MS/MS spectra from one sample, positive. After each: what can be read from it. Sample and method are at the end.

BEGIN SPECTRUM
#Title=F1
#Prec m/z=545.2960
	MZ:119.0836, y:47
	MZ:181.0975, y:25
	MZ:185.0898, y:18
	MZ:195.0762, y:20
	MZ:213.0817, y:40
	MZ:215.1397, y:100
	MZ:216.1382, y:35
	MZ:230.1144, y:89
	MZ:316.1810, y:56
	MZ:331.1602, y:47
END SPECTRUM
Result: C23H41N6O9+; most likely C23H40N6O9 as [M+H]+. No structure assigned. Class: Carboxylic acids and derivatives. This scan alone may not settle the call. (p = 0.92). It comes off at 1.9 min.
Candidates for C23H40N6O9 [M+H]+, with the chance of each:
CC(C)C(NC(=O)C1CCCN1C(=O)C(NC(=O)C(CCC(N)=O)NC(=O)C(N)C(C)O)C(C)O)C(=O)O (in silico), p=0.19
something else, p=0.81

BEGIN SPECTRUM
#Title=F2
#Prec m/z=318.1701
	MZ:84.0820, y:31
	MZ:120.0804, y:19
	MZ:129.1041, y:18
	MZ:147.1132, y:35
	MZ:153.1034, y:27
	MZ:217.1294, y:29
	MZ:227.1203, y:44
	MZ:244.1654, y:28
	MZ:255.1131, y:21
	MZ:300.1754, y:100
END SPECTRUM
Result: Best ion formula, uncertain: C18H24NO4+. This scan alone may not settle the call. Much of the strong signal is not assigned to this ion. It comes off at 2.2 min.

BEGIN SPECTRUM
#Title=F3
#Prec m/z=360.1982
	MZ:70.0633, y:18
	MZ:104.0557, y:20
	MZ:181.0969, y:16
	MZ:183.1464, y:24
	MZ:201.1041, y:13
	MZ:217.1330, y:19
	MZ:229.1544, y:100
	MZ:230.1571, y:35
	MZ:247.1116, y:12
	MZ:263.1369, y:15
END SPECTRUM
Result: Peaks explained: 229.1544 C11H21N2O3+, 217.1330 C13H17N2O+. Best ion formula, uncertain: C16H30N3O4S+. (p = 0.58). It comes off at 2.3 min.
Candidates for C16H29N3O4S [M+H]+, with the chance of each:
Met-Pro-Ile, CCC(C)C(NC(=O)C1CCCN1C(=O)C(N)CCSC)C(=O)O, p=0.22
Met-Pro-Leu, CSCCC(N)C(=O)N1CCCC1C(=O)NC(CC(C)C)C(=O)O, p=0.10
CSCCC(N)C(=O)N1CCC(C(=O)NC(C(=O)O)C(C)C)CC1, p=0.04
something else, p=0.64

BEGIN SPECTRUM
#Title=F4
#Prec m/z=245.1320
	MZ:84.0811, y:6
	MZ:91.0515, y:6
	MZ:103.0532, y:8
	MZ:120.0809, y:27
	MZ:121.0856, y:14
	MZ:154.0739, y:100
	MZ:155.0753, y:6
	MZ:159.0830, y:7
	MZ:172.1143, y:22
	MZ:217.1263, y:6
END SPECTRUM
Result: Tentatively cyclo(L-Phe-D-Pro), O=C1NC(Cc2ccccc2)C(=O)N2CCCC12 or a related isomer (C14H16N2O2, [M+H]+). This scan alone may not settle the call. (p = 0.57). It comes off at 2.6 min.
Candidates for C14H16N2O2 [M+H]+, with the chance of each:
cyclo(L-Phe-D-Pro), O=C1NC(Cc2ccccc2)C(=O)N2CCCC12, p=0.36
something else, p=0.64

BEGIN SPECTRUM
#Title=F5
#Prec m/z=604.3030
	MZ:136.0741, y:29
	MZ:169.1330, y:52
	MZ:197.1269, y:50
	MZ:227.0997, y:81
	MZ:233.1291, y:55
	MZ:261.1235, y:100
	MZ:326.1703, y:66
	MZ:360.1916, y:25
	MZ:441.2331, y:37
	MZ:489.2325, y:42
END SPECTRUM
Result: C29H42N5O9+; most likely C29H41N5O9 as [M+H]+. No structure assigned. Class: Polypeptides. This scan alone may not settle the call. (p = 0.88). It comes off at 2.3 min.
Candidates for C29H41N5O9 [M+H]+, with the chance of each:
beta-casochemotide-1, CC(C)C(NC(=O)C1CCCN1C(=O)C(N)Cc1ccc(O)cc1)C(=O)NC(CCC(=O)O)C(=O)N1CCCC1C(=O)O, p=0.37
something else, p=0.63

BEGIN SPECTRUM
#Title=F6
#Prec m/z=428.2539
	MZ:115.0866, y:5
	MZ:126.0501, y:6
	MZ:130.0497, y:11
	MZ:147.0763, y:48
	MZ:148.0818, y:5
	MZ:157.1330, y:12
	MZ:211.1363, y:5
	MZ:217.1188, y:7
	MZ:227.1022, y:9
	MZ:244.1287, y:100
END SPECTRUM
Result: C19H34N5O6+; most likely C19H33N5O6 as [M+H]+. No structure assigned. Class: Polypeptides. This scan alone may not settle the call. (p = 0.83). It comes off at 2.0 min.
Candidates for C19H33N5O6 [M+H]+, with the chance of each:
CCC(C)C(NC(=O)C(C)N)C(=O)N1CCCC1C(=O)NC(CCC(N)=O)C(=O)O (in silico), p=0.11
CC(C)CC(NC(=O)C(C)N)C(=O)N1CCCC1C(=O)NC(CCC(N)=O)C(=O)O (in silico), p=0.07
something else, p=0.82

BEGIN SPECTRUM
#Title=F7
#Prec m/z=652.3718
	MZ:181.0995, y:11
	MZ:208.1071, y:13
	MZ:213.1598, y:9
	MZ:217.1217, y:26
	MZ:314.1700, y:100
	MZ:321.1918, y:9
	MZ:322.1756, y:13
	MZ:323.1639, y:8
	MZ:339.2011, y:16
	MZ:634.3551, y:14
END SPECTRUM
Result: Mass differences fit H2O to 634.3551. Fragments: 634.3551 C30H48N7O8+, 213.1598 C11H21N2O2+, 208.1071 C10H14N3O2+, 181.0995 C14H13+. C30H50N7O9+; most likely C30H49N7O9 as [M+H]+. No structure assigned. (p = 0.82). It comes off at 2.2 min.
Candidates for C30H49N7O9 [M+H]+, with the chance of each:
CC(C)CC(NC(=O)C1CCCN1C(=O)C(N)CCC(N)=O)C(=O)N1CCCC1C(=O)N1CCCC1C(=O)NC(C(=O)O)C(C)O (in silico), p=0.13
something else, p=0.87

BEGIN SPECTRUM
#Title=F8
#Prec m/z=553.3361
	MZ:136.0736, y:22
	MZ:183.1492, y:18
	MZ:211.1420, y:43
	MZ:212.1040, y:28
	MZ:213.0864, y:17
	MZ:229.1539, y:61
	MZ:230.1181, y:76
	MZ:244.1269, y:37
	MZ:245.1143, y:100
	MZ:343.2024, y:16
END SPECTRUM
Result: C26H45N6O7+; most likely C26H44N6O7 as [M+H]+. No structure assigned. This scan alone may not settle the call. (p = 0.84). It comes off at 2.4 min.
Candidates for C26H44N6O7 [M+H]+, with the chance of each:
CC(C)CC(N)C(=O)N1CCCC1C(=O)NC(C(=O)N1CCCC1C(=O)NC(CCC(N)=O)C(=O)O)C(C)C, p=0.30
CCC(C)C(N)C(=O)N1CCCC1C(=O)NC(C(=O)N1CCCC1C(=O)NC(CCC(N)=O)C(=O)O)C(C)C (in silico), p=0.06
something else, p=0.64

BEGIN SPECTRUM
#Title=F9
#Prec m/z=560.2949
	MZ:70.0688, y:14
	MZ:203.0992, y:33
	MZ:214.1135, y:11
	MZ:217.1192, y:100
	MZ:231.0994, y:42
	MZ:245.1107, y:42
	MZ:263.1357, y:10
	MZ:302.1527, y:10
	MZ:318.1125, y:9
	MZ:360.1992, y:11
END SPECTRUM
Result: C24H42N5O10+; most likely C24H41N5O10 as [M+H]+. No structure assigned. Class: Polypeptides. This scan alone may not settle the call. (p = 0.92). It comes off at 2.2 min.
Candidates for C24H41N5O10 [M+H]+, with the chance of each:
CCC(C)C(NC(=O)C(CCC(=O)O)NC(=O)C(N)C(C)O)C(=O)N1CCCC1C(=O)NC(C(=O)O)C(C)O (in silico), p=0.11
CC(C)CC(NC(=O)C(CCC(=O)O)NC(=O)C(N)C(C)O)C(=O)N1CCCC1C(=O)NC(C(=O)O)C(C)O (in silico), p=0.07
something else, p=0.82

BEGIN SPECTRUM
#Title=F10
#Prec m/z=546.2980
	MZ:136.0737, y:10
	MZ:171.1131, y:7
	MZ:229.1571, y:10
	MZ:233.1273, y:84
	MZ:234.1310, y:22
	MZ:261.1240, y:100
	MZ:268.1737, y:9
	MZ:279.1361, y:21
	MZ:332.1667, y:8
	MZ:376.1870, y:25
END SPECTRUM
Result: C27H40N5O7+; most likely C27H39N5O7 as [M+H]+. No structure assigned. This scan alone may not settle the call. (p = 0.79). It comes off at 2.4 min.
Candidates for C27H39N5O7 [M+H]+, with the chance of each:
CC(N)C(=O)NC(C(=O)N1CCCC1C(=O)NC(Cc1ccc(O)cc1)C(=O)N1CCCC1C(=O)O)C(C)C, p=0.45
something else, p=0.55

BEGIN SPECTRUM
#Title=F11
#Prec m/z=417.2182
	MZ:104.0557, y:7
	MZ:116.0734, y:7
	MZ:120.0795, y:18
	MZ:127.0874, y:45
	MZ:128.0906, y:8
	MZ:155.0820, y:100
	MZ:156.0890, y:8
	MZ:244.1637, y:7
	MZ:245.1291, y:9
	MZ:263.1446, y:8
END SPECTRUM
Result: Best ion formula, uncertain: C21H29N4O5+. This scan alone may not settle the call. (p = 0.74). It comes off at 2.5 min.
Candidates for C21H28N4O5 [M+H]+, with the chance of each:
NC(Cc1ccccc1)C(=O)N1CCCC1C(=O)NCC(=O)N1CCCC1C(=O)O, p=0.07
O=C(CNC(=O)C1CCCN1)NC(Cc1ccccc1)C(=O)N1CCCC1C(=O)O (in silico), p=0.03
NCC(=O)N1CCCC1C(=O)NC(Cc1ccccc1)C(=O)N1CCCC1C(=O)O (in silico), p=0.03
something else, p=0.87

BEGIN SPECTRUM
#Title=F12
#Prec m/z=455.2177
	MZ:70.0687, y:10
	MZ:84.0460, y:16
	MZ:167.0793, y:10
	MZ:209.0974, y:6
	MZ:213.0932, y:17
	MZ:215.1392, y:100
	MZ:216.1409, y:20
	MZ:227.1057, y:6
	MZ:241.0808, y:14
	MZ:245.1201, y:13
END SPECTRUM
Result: C20H31N4O8+; most likely C20H30N4O8 as [M+H]+. No structure assigned. This scan alone may not settle the call. (p = 0.82). It comes off at 2.1 min.
Candidates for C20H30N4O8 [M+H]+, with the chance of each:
CC(C)C(NC(=O)C1CCCN1C(=O)C(CCC(=O)O)NC(=O)C1CCC(=O)N1)C(=O)O (in silico), p=0.13
something else, p=0.87

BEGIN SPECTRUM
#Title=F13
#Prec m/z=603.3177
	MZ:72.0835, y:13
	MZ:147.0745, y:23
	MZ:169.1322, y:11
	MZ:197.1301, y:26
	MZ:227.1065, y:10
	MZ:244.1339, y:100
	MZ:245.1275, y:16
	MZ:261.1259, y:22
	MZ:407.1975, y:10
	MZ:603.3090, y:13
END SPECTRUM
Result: C29H43N6O8+; most likely C29H42N6O8 as [M+H]+. No structure assigned. (p = 0.74). It comes off at 2.1 min.
Candidates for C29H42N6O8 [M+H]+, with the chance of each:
CC(C)C(N)C(=O)N1CCCC1C(=O)NC(Cc1ccc(O)cc1)C(=O)N1CCCC1C(=O)NC(CCC(N)=O)C(=O)O, p=0.39
CC(C)C(NC(=O)C1CCCN1)C(=O)NC(Cc1ccc(O)cc1)C(=O)NC(CCC(N)=O)C(=O)N1CCCC1C(=O)O (in silico), p=0.04
something else, p=0.57

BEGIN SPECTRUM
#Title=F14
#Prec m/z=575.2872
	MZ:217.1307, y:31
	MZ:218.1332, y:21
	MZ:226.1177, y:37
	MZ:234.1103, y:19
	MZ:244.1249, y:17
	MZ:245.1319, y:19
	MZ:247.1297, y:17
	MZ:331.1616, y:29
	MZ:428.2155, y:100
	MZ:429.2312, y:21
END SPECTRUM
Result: Mass differences fit C6H10O4 to 429.2312. Tentatively NC(=O)CCC(NC(=O)C1CCCN1C(=O)C1CCCN1C(=O)C(N)Cc1ccccc1)C(=O)NC(CO)C(=O)O or a related isomer (C27H38N6O8, [M+H]+). Class: Polypeptides. This scan alone may not settle the call. (p = 0.68). It comes off at 2.2 min.
Candidates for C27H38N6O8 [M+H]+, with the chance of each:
NC(=O)CCC(NC(=O)C1CCCN1C(=O)C1CCCN1C(=O)C(N)Cc1ccccc1)C(=O)NC(CO)C(=O)O, p=0.68
something else, p=0.32

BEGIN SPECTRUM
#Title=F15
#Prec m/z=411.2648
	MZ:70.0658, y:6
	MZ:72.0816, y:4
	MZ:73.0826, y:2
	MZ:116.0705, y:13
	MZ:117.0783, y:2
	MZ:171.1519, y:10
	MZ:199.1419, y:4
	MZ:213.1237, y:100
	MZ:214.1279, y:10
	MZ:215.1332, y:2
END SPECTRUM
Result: Peaks explained: 213.1237 C10H17N2O3+, 116.0705 C5H10NO2+, 70.0658 C4H8N+. Likely CC(C)C(N)C(=O)NC(C(=O)N1CCCC1C(=O)N1CCCC1C(=O)O)C(C)C or a close isomer (C20H34N4O5, [M+H]+). Class: Polypeptides. (p = 0.78). It comes off at 2.1 min.
Candidates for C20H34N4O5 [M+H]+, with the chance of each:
CC(C)C(N)C(=O)NC(C(=O)N1CCCC1C(=O)N1CCCC1C(=O)O)C(C)C, p=0.78
something else, p=0.22

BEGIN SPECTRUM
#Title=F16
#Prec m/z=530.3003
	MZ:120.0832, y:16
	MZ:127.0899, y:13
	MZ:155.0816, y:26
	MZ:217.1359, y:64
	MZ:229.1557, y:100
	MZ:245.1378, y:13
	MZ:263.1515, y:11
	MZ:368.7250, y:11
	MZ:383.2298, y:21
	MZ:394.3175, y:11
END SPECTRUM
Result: Tentatively CCC(C)C(NC(=O)C1CCCN1C(=O)CNC(=O)C1CCCN1C(=O)C(N)Cc1ccccc1)C(=O)O or a related isomer (C27H39N5O6, [M+H]+). This scan alone may not settle the call. (p = 0.51). It comes off at 2.6 min.
Candidates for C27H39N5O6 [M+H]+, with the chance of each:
CCC(C)C(NC(=O)C1CCCN1C(=O)CNC(=O)C1CCCN1C(=O)C(N)Cc1ccccc1)C(=O)O, p=0.29
CC(C)CC(NC(=O)C1CCCN1C(=O)CNC(=O)C1CCCN1C(=O)C(N)Cc1ccccc1)C(=O)O (in silico), p=0.07
CCC(C)C(NC(=O)C1CCCN1C(=O)C(Cc1ccccc1)NC(=O)C1CCCN1C(=O)CN)C(=O)O, p=0.03
something else, p=0.61

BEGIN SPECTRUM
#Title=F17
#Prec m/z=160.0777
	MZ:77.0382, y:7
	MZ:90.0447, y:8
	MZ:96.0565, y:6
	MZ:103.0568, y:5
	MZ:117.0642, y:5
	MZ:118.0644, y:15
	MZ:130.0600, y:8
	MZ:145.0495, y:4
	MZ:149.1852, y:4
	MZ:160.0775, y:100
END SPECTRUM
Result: Best ion formula, uncertain: C10H10NO+. This scan alone may not settle the call. (p = 0.64). It comes off at 2.1 min.
Candidates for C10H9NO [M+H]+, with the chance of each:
Hydroxymethylquinoline, Cc1cc(O)c2ccccc2n1, p=0.12
something else, p=0.88

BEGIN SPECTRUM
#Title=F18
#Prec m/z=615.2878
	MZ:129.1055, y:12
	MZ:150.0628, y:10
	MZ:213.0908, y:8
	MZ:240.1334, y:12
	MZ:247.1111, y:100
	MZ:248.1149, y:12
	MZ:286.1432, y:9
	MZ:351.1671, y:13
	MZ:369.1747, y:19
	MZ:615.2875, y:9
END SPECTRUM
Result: Best ion formula, uncertain: C26H43N6O9S+. This scan alone may not settle the call. (p = 0.71). It comes off at 2.1 min.
Candidates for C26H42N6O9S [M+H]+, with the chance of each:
CSCCC(NC(=O)C1CCCN1C(=O)C(CCC(=O)O)NC(=O)C(CCCCN)NC(=O)C1CCC(=O)N1)C(=O)O (in silico), p=0.15
something else, p=0.85

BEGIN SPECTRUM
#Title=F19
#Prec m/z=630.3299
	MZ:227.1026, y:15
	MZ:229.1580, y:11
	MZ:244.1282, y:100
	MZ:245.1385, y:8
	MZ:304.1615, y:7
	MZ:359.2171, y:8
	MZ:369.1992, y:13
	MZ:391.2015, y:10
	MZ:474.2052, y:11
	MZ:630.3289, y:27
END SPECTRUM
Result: C30H44N7O8+; most likely C30H43N7O8 as [M+H]+. No structure assigned. This scan alone may not settle the call. (p = 0.79). It comes off at 2.3 min.
Candidates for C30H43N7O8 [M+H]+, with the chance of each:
NCCCCC(NC(=O)C1CCC(=O)N1)C(=O)NC(Cc1ccccc1)C(=O)N1CCCC1C(=O)NC(CCC(N)=O)C(=O)O (in silico), p=0.13
something else, p=0.87

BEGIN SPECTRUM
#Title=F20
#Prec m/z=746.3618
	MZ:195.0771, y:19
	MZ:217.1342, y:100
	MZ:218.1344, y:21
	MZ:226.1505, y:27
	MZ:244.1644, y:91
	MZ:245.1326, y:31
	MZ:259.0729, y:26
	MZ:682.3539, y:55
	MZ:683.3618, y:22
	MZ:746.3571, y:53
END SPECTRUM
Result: C35H52N7O9S+; most likely C35H51N7O9S as [M+H]+. No structure assigned. This scan alone may not settle the call. (p = 0.73). It comes off at 2.4 min.
Candidates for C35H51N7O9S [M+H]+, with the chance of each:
CS(=O)CCC(NC(=O)C1CCC(=O)N1)C(=O)N1CCCC1C(=O)NC(Cc1ccccc1)C(=O)N1CCCC1C(=O)NC(CCCCN)C(=O)O (in silico), p=0.16
something else, p=0.84

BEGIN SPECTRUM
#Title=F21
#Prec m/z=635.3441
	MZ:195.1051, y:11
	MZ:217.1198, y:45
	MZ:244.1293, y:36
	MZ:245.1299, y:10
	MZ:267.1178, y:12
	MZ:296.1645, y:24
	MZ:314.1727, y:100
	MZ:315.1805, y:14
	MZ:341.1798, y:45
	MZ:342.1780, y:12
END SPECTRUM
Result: Best ion formula, uncertain: C30H47N6O9+. This scan alone may not settle the call. (p = 0.73). It comes off at 2.4 min.

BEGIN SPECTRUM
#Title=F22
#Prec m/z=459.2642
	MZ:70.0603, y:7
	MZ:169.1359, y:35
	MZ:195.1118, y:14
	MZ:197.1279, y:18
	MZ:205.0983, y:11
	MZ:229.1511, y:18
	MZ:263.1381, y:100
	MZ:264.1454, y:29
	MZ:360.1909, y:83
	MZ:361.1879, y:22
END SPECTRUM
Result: C24H35N4O5+; most likely C24H34N4O5 as [M+H]+. No structure assigned. This scan alone may not settle the call. (p = 0.72). It comes off at 2.6 min.
Candidates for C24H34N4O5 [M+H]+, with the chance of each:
CC(C)C(N)C(=O)N1CCCC1C(=O)N1CCCC1C(=O)NC(Cc1ccccc1)C(=O)O (in silico), p=0.10
CC(C)C(N)C(=O)N1CCCC1C(=O)NC(Cc1ccccc1)C(=O)N1CCCC1C(=O)O (in silico), p=0.04
something else, p=0.86

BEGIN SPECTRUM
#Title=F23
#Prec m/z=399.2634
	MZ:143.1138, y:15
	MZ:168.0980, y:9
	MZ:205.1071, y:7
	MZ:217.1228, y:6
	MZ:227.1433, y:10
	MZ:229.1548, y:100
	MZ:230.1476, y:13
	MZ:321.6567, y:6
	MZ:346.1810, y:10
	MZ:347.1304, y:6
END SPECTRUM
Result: Best ion formula, uncertain: C19H35N4O5+. This scan alone may not settle the call. (p = 0.84). It comes off at 2.4 min.
Candidates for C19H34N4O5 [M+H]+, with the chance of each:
CCC(C)C(NC(=O)C1CCCN1C(=O)C(NC(=O)C(C)N)C(C)C)C(=O)O, p=0.10
something else, p=0.90

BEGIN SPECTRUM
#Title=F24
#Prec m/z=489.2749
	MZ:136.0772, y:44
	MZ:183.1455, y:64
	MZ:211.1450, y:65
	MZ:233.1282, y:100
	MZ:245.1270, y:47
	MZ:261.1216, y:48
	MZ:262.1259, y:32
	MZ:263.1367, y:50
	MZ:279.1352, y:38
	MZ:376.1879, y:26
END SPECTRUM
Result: Tentatively CC(C)CC(N)C(=O)N1CCCC1C(=O)NC(Cc1ccc(O)cc1)C(=O)N1CCCC1C(=O)O or a related isomer (C25H36N4O6, [M+H]+). Class: Polypeptides. This scan alone may not settle the call. (p = 0.52). It comes off at 2.6 min.
Candidates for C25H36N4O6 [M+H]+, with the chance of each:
CC(C)CC(N)C(=O)N1CCCC1C(=O)NC(Cc1ccc(O)cc1)C(=O)N1CCCC1C(=O)O, p=0.30
CCC(C)C(N)C(=O)N1CCCC1C(=O)NC(Cc1ccc(O)cc1)C(=O)N1CCCC1C(=O)O (in silico), p=0.05
something else, p=0.65

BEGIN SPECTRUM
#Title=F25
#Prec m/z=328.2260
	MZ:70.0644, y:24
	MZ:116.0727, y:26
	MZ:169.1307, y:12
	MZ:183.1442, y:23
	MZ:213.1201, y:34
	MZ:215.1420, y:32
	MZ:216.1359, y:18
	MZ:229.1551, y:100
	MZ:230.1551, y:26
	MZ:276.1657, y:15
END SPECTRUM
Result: Fragments: 230.1551 C15H20NO+, 229.1551 C11H21N2O3+, 215.1420 C15H19O+. Best ion formula, uncertain: C16H30N3O4+. (p = 0.58). It comes off at 2.2 min.
Candidates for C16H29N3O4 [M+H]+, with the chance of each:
CCC(C)C(NC(=O)C1CCCN1C(=O)C(N)C(C)C)C(=O)O, p=0.22
Diprotin B, CC(C)CC(NC(=O)C1CCCN1C(=O)C(N)C(C)C)C(=O)O, p=0.12
Ile-Pro-Val, CCC(C)C(N)C(=O)N1CCCC1C(=O)NC(C(=O)O)C(C)C, p=0.06
something else, p=0.60

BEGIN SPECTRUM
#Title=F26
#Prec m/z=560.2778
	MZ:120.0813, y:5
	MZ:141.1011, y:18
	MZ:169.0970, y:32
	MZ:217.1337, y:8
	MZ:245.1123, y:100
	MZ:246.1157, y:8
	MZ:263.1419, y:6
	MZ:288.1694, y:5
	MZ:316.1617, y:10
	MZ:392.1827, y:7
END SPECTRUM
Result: Fragment formulas: 316.1617 C12H22N5O5+, 245.1123 C10H17N2O5+, 169.0970 C8H13N2O2+, 141.1011 C7H13N2O+. Likely CC(N)C(=O)N1CCCC1C(=O)NC(Cc1ccccc1)C(=O)N1CCCC1C(=O)NC(CCC(=O)O)C(=O)O or a close isomer (C27H37N5O8, [M+H]+). Class: Polypeptides. (p = 0.76). It comes off at 2.4 min.
Candidates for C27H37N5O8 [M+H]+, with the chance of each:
CC(N)C(=O)N1CCCC1C(=O)NC(Cc1ccccc1)C(=O)N1CCCC1C(=O)NC(CCC(=O)O)C(=O)O, p=0.76
something else, p=0.24

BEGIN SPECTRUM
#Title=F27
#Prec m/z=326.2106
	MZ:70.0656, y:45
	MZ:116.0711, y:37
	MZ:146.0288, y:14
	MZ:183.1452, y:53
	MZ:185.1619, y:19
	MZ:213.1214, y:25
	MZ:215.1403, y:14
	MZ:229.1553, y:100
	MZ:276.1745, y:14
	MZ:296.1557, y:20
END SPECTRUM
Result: C16H28N3O4+; most likely C16H27N3O4 as [M+H]+. No structure assigned. This scan alone may not settle the call. (p = 0.74). It comes off at 2.2 min.
Candidates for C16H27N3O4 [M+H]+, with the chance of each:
Ile-Pro-Pro, CCC(C)C(N)C(=O)N1CCCC1C(=O)N1CCCC1C(=O)O, p=0.29
Leu-Pro-Pro, CC(C)CC(N)C(=O)N1CCCC1C(=O)N1CCCC1C(=O)O, p=0.27
something else, p=0.44

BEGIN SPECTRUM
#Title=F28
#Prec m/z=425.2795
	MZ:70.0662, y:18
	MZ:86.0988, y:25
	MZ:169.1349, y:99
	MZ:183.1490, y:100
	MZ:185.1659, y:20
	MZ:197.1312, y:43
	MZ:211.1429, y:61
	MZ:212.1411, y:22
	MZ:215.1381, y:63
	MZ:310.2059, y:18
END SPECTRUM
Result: C21H37N4O5+; most likely C21H36N4O5 as [M+H]+. No structure assigned. This scan alone may not settle the call. (p = 0.85). It comes off at 2.5 min.
Candidates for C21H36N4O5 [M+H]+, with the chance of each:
CC(C)CC(N)C(=O)N1CCCC1C(=O)NC(C(=O)N1CCCC1C(=O)O)C(C)C (in silico), p=0.12
CCC(C)C(N)C(=O)N1CCCC1C(=O)NC(C(=O)N1CCCC1C(=O)O)C(C)C (in silico), p=0.04
something else, p=0.84

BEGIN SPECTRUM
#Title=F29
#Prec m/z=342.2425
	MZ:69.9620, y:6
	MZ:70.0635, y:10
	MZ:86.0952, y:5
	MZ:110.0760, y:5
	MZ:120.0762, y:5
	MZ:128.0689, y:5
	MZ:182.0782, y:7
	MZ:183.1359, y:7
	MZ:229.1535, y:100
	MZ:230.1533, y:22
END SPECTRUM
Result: C17H32N3O4+; most likely C17H31N3O4 as [M+H]+. No structure assigned. This scan alone may not settle the call. (p = 0.72). It comes off at 2.5 min.
Candidates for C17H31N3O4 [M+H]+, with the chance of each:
diprotin A, CCC(C)C(N)C(=O)N1CCCC1C(=O)NC(C(=O)O)C(C)CC, p=0.25
Ile-Pro-Leu, CCC(C)C(N)C(=O)N1CCCC1C(=O)NC(CC(C)C)C(=O)O, p=0.03
Leu-Pro-Ile, CCC(C)C(NC(=O)C1CCCN1C(=O)C(N)CC(C)C)C(=O)O, p=0.03
something else, p=0.69

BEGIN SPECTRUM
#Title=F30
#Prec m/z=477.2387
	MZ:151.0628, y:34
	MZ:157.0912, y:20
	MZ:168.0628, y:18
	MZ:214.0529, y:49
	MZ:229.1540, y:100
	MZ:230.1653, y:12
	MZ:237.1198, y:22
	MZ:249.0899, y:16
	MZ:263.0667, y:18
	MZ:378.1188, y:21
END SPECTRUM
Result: C20H37N4O7S+; most likely C20H36N4O7S as [M+H]+. No structure assigned. This scan alone may not settle the call. (p = 0.78). It comes off at 2.1 min.

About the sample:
Organism or sample type: Pseudomonas aeruginosa
Acquired on: microTOF LC
Preparation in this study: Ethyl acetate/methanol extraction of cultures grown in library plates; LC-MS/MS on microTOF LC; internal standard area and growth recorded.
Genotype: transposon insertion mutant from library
Strain: PA14
Extract: ethyl acetate/methanol
Title: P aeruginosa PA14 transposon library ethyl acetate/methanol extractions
